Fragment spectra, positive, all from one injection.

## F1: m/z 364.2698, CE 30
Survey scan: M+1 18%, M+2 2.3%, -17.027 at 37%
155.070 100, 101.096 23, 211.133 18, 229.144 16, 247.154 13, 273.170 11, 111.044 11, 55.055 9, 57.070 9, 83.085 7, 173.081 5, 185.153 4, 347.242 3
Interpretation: Ion C18H38NO6+, likely [M+NH4]+ of C18H34O6; structure open. Confidence 1.00. RT = 0.9 min.
Peak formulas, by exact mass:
  247.154: C12H23O5+
  173.081: C8H13O4+
  155.070: C8H11O3+
  111.044: C6H7O2+
  101.096: C6H13O+
  83.085: C6H11+
  57.070: C4H9+
  55.055: C4H7+
Ranked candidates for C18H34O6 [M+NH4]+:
  bis(2-butoxyethyl) hexanedioate, CCCCOCCOC(=O)CCCCC(=O)OCCOCCCC (0.30)
  CCCCOCCOC(=O)C(CCC)C(=O)OCCOCCCC (in silico) (0.05)
  7-butoxy-5-(2-butoxyethoxycarbonyl)heptanoic acid, CCCCOCCOC(=O)C(CCCC(=O)O)CCOCCCC (0.03)
  other (0.62)

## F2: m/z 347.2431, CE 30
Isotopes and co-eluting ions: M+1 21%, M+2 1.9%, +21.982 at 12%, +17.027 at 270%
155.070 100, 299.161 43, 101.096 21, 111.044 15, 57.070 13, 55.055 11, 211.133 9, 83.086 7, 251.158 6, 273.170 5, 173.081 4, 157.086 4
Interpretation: [M+H]+ of C18H34O6; best candidate, uncertain: bis(2-butoxyethyl) hexanedioate, CCCCOCCOC(=O)CCCCC(=O)OCCOCCCC. Confidence 0.54. RT = 0.9 min.
Peak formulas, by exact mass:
  273.170: C14H25O5+ (C4H10O lost)
  155.070: C8H11O3+
  111.044: C6H7O2+
  101.096: C6H13O+
  83.086: C6H11+
  57.070: C4H9+
  55.055: C4H7+
Ranked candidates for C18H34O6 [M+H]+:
  bis(2-butoxyethyl) hexanedioate, CCCCOCCOC(=O)CCCCC(=O)OCCOCCCC (0.54)
  bis(2-butan-2-yloxyethyl) hexanedioate, CCC(C)OCCOC(=O)CCCCC(=O)OCCOC(C)CC (0.04)
  6-O-[2-(2-butoxyethoxy)ethyl] 1-O-butyl hexanedioate, CCCCOCCOCCOC(=O)CCCCC(=O)OCCCC (0.03)
  other (0.39)

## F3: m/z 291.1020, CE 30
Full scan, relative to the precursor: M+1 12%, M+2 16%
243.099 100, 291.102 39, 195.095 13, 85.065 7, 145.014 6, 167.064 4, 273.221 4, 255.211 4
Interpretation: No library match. No confident formula. Neutral losses: CH4S to 243.099. Fragments with one fitting formula: 85.065 C5H9O+. RT = 0.9 min

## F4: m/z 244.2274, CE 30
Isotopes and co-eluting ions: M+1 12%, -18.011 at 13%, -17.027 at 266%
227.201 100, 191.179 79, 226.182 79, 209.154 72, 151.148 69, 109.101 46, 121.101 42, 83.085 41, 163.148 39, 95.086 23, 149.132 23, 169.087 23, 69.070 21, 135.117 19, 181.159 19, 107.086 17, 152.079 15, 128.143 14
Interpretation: Ion C14H30NO2+, likely [M+NH4]+ of C14H26O2; structure open. Confidence 0.81. RT = 0.9 min.
Peak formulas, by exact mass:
  227.201: C14H27O2+ (NH3 lost)
  191.179: C14H23+ (2 H2O + NH3 lost)
  181.159: C12H21O+ (C2H9NO lost)
  163.148: C12H19+ (C2H11NO2 lost)
  151.148: C11H19+ (C3H11NO2 lost)
  149.132: C11H17+ (C3H13NO2 lost)
  121.101: C9H13+
  109.101: C8H13+
  107.086: C8H11+
  95.086: C7H11+
  83.085: C6H11+
  69.070: C5H9+

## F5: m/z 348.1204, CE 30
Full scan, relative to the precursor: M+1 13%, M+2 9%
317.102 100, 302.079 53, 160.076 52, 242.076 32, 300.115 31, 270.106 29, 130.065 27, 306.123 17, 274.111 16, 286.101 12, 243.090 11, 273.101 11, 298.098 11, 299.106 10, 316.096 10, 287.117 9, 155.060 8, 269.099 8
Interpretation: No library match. Ranked ion formulas (unconfirmed): C17H22N3OS2+ (score 0.71, explains 57%). The first would be C17H21N3OS2 as [M+H]+. Under C17H22N3OS2+: main product ions: 302.079 C15H16N3S2+, 286.101 C15H16N3OS+, 270.106 C15H16N3S+, 242.076 C13H12N3S+, 160.076 C10H10NO+, 155.060 C10H7N2+, 130.065 C9H8N+. Neutral losses: C2H6O to 302.079. RT = 0.9 min

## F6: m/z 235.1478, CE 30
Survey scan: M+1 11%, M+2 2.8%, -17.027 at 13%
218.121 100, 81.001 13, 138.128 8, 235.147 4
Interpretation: [M+NH4]+ of C10H19NO2S; best candidate, uncertain: 9-methylsulfonylnonanenitrile, CS(=O)(=O)CCCCCCCCC#N. Likely class: Sulfonyls. Confidence 0.68. RT = 0.9 min.
Peak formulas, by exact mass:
  235.147: C10H23N2O2S+ precursor
  218.121: C10H20NO2S+ (NH3 lost)
  138.128: C9H16N+ (CH7NO2S lost)
  81.001: CH5O2S+
Ranked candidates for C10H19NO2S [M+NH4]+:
  9-methylsulfonylnonanenitrile, CS(=O)(=O)CCCCCCCCC#N (0.68)
  other (0.32)

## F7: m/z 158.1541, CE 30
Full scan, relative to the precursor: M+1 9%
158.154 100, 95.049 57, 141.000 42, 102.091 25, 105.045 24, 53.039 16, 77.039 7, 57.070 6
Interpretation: Ion C9H20NO+, likely [M+H]+ of C9H19NO; structure open. RT = 1.0 min

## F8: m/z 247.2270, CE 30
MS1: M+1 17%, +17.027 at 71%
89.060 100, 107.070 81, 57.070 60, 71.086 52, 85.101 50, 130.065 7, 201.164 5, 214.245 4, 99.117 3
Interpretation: Tentatively 2-(2-decoxyethoxy)ethanol, CCCCCCCCCCOCCOCCO or a related isomer (C14H30O3, [M+H]+). Likely class: Organooxygen compounds. Confidence 0.69. RT = 1.0 min.
Peak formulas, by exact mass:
  107.070: C4H11O3+
  85.101: C6H13+
  71.086: C5H11+
  57.070: C4H9+
Ranked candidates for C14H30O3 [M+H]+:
  2-(2-decoxyethoxy)ethanol, CCCCCCCCCCOCCOCCO (0.69)
  other (0.31)

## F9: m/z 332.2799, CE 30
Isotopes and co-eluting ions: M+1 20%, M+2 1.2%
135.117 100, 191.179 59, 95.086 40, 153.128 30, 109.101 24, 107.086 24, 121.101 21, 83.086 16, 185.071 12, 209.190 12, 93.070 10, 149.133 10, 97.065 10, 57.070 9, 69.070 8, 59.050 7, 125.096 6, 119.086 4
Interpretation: Ion C18H38NO4+, likely [M+NH4]+ of C18H34O4; structure open. Confidence 0.89. RT = 1.0 min.
Peak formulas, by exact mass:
  153.128: C10H17O+
  149.133: C11H17+
  135.117: C10H15+
  125.096: C8H13O+
  121.101: C9H13+
  119.086: C9H11+
  109.101: C8H13+
  107.086: C8H11+
  97.065: C6H9O+
  95.086: C7H11+
  93.070: C7H9+
  83.086: C6H11+
  69.070: C5H9+
  59.050: C3H7O+
  57.070: C4H9+
Ranked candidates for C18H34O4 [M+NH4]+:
  CC(C)CC(C)(C#CC(C)(CC(C)C)OCCO)OCCO (0.29)
  other (0.71)

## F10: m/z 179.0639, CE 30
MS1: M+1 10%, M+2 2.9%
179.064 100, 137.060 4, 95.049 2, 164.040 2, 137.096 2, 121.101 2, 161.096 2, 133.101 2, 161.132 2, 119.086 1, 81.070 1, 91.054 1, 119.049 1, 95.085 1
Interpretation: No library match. No confident formula. Fragments with one fitting formula: 119.086 C9H11+, 91.054 C7H7+. RT = 1.0 min

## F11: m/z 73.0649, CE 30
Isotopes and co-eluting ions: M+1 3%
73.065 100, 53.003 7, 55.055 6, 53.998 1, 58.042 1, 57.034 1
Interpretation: Ion C4H9O+, likely [M+H]+ of C4H8O; structure open. RT = 1.0 min

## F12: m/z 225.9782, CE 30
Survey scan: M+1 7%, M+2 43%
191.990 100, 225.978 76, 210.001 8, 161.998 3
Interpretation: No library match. Ranked ion formulas (unconfirmed): C6H5NNaO5S+ (score 0.13, explains 51%). Neutral losses: H2S to 191.990. RT = 1.0 min

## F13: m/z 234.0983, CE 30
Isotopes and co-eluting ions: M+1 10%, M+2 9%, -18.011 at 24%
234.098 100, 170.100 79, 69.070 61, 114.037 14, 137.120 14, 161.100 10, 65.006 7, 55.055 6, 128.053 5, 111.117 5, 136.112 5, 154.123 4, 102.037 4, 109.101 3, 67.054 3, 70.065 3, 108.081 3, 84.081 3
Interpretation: [M+H]+ of C10H19NOS2, probably 1-isothiocyanato-8-methanesulfinyloctane, C[S+]([O-])CCCCCCCCN=C=S. Confidence 0.82. RT = 1.0 min.
Peak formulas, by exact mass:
  234.098: C10H20NOS2+ precursor
  170.100: C9H16NS+ (piece *CCCCCCCCN=C=S)
  161.100: C8H17OS+ (piece *CCCCCCC[S+](C)[O-])
  154.123: C9H16NO+ (CH4S2 lost)
  136.112: C9H14N+ (CH6OS2 lost)
  128.053: C6H10NS+ (piece *CCCCCN=C=S)
  114.037: C5H8NS+ (piece *CCCCN=C=S)
  111.117: C8H15+
  109.101: C8H13+
  102.037: C4H8NS+ (piece *CCCN=C=S)
  69.070: C5H9+
  67.054: C5H7+
  65.006: CH5OS+
  55.055: C4H7+
Ranked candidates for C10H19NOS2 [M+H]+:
  1-isothiocyanato-8-methanesulfinyloctane, C[S+]([O-])CCCCCCCCN=C=S (0.82)
  other (0.18)

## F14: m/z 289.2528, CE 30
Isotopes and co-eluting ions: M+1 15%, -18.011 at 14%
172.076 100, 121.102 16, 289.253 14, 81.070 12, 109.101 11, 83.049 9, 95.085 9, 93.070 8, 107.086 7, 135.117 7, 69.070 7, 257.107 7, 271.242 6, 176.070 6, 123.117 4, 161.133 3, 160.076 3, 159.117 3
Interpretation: Composition C20H33O+; not identified further. Much of the strong signal is not assigned to this ion. RT = 1.0 min

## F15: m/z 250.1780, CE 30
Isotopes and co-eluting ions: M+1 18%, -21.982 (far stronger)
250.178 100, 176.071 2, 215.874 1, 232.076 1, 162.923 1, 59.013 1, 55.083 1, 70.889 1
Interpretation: Composition C13H25NNaO2+; not identified further. This ion alone may not settle the call. RT = 1.0 min

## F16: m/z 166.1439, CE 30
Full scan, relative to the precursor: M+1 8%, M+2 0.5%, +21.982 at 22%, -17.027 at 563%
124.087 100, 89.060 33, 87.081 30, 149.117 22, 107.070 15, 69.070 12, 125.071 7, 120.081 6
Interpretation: Composition C7H20NO3+; not identified further. Likely class: Organooxygen compounds. Confidence 0.99. RT = 1.1 min.
Peak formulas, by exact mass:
  149.117: C7H17O3+ (NH3 lost)
  107.070: C4H11O3+ (C3H9N lost)
  89.060: C4H9O2+ (C3H11NO lost)
  87.081: C5H11O+ (C2H9NO2 lost)
  69.070: C5H9+ (C2H11NO3 lost)

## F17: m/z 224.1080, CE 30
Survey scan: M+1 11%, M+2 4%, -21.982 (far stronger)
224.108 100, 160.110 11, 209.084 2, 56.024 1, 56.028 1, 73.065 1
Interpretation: [M+Na]+ of C10H19NOS; best candidate, uncertain: 9-methanesulfinylnonanenitrile, C[S+]([O-])CCCCCCCCC#N. Confidence 0.61. RT = 1.1 min.
Peak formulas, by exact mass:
  224.108: C10H19NNaOS+ precursor
  160.110: C9H15NNa+ (CH4OS lost)
  73.065: C4H9O+
Ranked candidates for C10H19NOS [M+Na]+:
  9-methanesulfinylnonanenitrile, C[S+]([O-])CCCCCCCCC#N (0.61)
  other (0.39)

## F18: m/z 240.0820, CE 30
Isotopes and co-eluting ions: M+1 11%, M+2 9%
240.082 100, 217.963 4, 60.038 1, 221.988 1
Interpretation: Composition C10H19KNOS+; not identified further. This ion alone may not settle the call. RT = 1.1 min

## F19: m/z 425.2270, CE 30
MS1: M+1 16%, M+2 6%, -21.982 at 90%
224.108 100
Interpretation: [2M+Na]+ of C10H19NOS; best candidate, uncertain: 9-methanesulfinylnonanenitrile, C[S+]([O-])CCCCCCCCC#N. This ion alone may not settle the call. Confidence 0.61. RT = 1.1 min

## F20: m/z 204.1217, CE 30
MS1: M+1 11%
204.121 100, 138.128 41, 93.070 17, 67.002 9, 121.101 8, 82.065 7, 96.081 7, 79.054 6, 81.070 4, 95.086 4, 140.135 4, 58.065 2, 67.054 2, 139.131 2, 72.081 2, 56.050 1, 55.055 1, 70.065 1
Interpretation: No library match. No confident formula. Fragments with one fitting formula: 138.128 C9H16N+, 96.081 C6H10N+, 95.086 C7H11+, 82.065 C5H8N+, 81.070 C6H9+, 67.054 C5H7+, 58.065 C3H8N+. RT = 1.1 min

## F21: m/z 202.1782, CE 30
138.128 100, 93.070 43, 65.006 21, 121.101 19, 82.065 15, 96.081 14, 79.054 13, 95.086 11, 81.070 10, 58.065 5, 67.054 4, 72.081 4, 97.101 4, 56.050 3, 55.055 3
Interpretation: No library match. No confident formula. The spectrum may be mixed. RT = 1.1 min

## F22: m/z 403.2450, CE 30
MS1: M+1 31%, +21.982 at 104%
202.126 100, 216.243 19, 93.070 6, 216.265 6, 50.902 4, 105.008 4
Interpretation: [2M+H]+ of C10H19NOS, probably 9-methanesulfinylnonanenitrile, C[S+]([O-])CCCCCCCCC#N. Likely class: Sulfoxides. This ion alone may not settle the call. Confidence 0.84. RT = 1.1 min.
Peak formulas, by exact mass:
  202.126: C10H20NOS+
  93.070: C7H9+

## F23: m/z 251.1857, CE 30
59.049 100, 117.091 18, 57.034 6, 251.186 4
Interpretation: [M+H]+ of C12H26O5; best candidate, uncertain: Tetrapropylene glycol, CC(O)COC(C)COC(C)COC(C)CO. Likely class: Organooxygen compounds. Confidence 0.54. RT = 1.1 min.
Peak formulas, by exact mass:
  251.186: C12H27O5+ precursor
  117.091: C6H13O2+
  59.049: C3H7O+
  57.034: C3H5O+
Ranked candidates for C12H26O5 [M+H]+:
  Tetrapropylene glycol, CC(O)COC(C)COC(C)COC(C)CO (0.54)
  CC(O)COCC(C)OC(C)COCC(C)O (0.07)
  1-[2-[2-(2-hydroxypropoxy)propoxy]propoxy]propan-2-ol, CC(O)COCC(C)OCC(C)OCC(C)O (0.06)
  3-[3-[3-(3-hydroxypropoxy)propoxy]propoxy]propan-1-ol, OCCCOCCCOCCCOCCCO (0.04)
  other (0.29)

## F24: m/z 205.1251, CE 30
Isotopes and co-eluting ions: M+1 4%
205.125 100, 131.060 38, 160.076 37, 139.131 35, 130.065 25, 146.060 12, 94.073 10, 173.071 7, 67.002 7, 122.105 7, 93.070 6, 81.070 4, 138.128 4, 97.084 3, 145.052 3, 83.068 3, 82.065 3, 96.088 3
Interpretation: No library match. No confident formula. RT = 1.1 min

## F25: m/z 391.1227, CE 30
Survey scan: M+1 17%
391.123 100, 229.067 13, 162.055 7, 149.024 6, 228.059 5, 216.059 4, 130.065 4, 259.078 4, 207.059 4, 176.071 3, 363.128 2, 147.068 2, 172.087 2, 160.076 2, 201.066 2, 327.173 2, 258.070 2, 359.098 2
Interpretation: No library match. No confident formula. Neutral losses: CO to 363.128, CH4O to 359.098. Fragments with one fitting formula: 130.065 C9H8N+. RT = 1.1 min

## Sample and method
Organism: Arabidopsis thaliana
Mass spectrometer: Thermo Q Exactive HF hybrid Orbitrap
Material: plant tissue
Method: HILIC amide, positive mode
Project: Arabidopsis Nit1 knockout metabolomics
